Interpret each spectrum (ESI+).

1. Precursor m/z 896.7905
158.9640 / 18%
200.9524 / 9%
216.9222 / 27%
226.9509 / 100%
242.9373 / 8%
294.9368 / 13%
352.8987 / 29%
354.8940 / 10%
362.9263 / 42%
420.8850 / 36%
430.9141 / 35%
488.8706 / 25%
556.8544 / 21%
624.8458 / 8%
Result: Reads as salt cluster ion (C12H12O24ClNa14+). Confidence 0.59. Eluted at 20.4 min.

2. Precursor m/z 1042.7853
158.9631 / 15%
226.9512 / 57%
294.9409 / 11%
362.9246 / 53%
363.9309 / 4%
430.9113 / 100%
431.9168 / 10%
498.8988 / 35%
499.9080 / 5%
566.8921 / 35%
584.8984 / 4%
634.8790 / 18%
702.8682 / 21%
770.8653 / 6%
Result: Reads as salt cluster ion (C15H13O28F3Na15+). Confidence 0.95. Eluted at 20.3 min.

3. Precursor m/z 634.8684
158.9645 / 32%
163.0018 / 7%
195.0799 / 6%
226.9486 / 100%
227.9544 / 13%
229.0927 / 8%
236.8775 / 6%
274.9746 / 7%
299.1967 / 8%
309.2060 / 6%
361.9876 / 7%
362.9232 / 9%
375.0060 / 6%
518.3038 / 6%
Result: Reads as inorganic or metal-containing ion. This scan alone may not settle the call. Confidence 0.76. Eluted at 14.3 min.

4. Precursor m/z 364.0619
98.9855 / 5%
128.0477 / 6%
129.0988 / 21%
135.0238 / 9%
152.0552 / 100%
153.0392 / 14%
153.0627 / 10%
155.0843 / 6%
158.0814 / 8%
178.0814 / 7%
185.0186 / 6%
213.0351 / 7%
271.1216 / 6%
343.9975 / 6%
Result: No confident formula. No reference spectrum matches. Eluted at 16.1 min.

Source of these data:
Organism listed for the study: Colostethus panamansis
Mass spectrometer: maXis
Extract: ethyl acetate
Medium: R2A broth
Setting: ventral skin
Dataset: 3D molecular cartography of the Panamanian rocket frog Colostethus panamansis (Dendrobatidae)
Keywords: Colostethus panamansis, 3D molecular cartography, skin-associated bacteria
